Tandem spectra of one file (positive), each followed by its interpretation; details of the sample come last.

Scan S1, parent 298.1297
++++ [> 60 %]	280.119 [C14H18NO5+]
+++ [25–60 %]	298.128 [precursor]
++ [5–25 %]	120.077	131.058	132.080 [C9H10N+]	144.083	162.093	234.112 [C13H16NO3+]	252.127	262.112	281.120	296.117
+ [≤ 5 %]	85.025	112.028	130.064	136.065	153.060	163.085	166.068	166.089	192.121	213.122	216.095	220.115	234.067	235.113	237.040	247.143	249.063	253.030	256.049	264.182	279.154	282.125	290.124	296.150
What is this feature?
Ion C14H20NO6+, likely [M+H]+ of C14H19NO6; structure open. Likely class: Carboxylic acids and derivatives. A better scan would help confirm this. Estimated probability 0.92. RT = 1.7 min.
Ranked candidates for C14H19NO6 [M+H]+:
  O=C(O)C(Cc1ccccc1)NCC(=O)C(O)C(O)CO 13%
  other 87%

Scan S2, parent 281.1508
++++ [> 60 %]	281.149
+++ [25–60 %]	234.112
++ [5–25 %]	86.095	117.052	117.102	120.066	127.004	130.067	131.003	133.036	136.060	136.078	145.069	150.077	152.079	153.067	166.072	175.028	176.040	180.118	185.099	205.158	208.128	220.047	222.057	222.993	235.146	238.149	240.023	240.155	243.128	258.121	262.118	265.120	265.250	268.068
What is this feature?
The ion is C14H21N2O4+. A better scan would help confirm this. RT = 1.7 min

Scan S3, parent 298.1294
++++ [> 60 %]	280.119 [C14H18NO5+]
++ [5–25 %]	120.083	156.078	166.085 [C9H12NO2+]	208.107	216.101 [C13H14NO2+]	234.108	235.112	252.123 [C13H18NO4+]	262.109 [C14H16NO4+]	263.111	298.130 [precursor]
+ [≤ 5 %]	84.043	94.065	112.028	114.064	121.086	131.059	136.062	144.081 [C10H10N+]	149.050	157.094	162.100	166.072 [C5H12NO5+]	167.050	169.067	190.050	240.240	241.119	251.047	254.103	280.076	281.117	282.113	292.311	296.157
What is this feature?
Best ion formula, uncertain: C14H20NO6+. A better scan would help confirm this. Estimated probability 0.80. RT = 1.7 min.
Ranked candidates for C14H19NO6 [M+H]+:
  COc1ccc(C=NC2C(O)OC(CO)C(O)C2O)cc1 11%
  CC1=C(C(=O)O)C(CCCCC(=O)O)C(C(=O)O)=C(C)N1 3%
  other 86%

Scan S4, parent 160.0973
++++ [> 60 %]	100.074 [C5H10NO+]
++ [5–25 %]	86.101	97.970	98.973	110.072	111.001	113.964	114.127	132.968	133.033	137.052	139.038	141.956	142.085 [C7H12NO2+]	153.004	157.107	160.095
+ [≤ 5 %]	106.993
Annotation?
Ion C7H14NO3+, likely [M+H]+ of C7H13NO3; structure open. A better scan would help confirm this. Estimated probability 0.79. RT = 1.7 min.
Ranked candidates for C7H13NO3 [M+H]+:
  C2:0 N-Acyl 5-aminovaleric acid, CC(=O)NCCCCC(=O)O 24%
  other 76%

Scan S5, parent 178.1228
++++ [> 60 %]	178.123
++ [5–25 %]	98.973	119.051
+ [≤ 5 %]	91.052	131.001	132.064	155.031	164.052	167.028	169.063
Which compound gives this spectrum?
Best ion formula, uncertain: C11H16NO+. RT = 1.7 min

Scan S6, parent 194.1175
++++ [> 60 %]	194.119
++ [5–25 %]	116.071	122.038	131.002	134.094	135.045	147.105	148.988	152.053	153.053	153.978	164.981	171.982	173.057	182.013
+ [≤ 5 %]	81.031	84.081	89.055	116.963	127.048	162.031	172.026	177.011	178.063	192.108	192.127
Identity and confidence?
Ion C11H16NO2+, likely [M+H]+ of C11H15NO2; structure open. RT = 1.7 min

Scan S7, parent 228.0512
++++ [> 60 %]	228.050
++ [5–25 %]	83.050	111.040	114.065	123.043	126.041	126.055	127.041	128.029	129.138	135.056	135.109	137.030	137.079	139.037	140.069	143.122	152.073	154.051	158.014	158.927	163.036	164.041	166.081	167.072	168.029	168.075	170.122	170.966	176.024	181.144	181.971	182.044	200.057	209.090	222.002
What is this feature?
The ion is C9H10NO6+. A better scan would help confirm this. RT = 1.7 min

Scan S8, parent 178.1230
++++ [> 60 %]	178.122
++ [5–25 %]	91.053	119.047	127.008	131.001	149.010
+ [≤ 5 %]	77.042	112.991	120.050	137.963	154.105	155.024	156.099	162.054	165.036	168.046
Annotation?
Best ion formula, uncertain: C11H16NO+. A better scan would help confirm this. RT = 1.7 min

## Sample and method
Organism: Mus musculus
Mass spectrometer: maXis
Study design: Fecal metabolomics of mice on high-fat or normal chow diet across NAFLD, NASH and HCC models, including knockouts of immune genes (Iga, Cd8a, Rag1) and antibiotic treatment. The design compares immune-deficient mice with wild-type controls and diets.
Strain: C57Bl/6
Antibiotics: none
Time: 11 months
Method: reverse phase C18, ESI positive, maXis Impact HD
Extract: ethanol-water (9:1)
Treatment: normal chow diet
Health: NASH, adenomas, no IgA
Material: feces
Genotype: Iga knockout
Project: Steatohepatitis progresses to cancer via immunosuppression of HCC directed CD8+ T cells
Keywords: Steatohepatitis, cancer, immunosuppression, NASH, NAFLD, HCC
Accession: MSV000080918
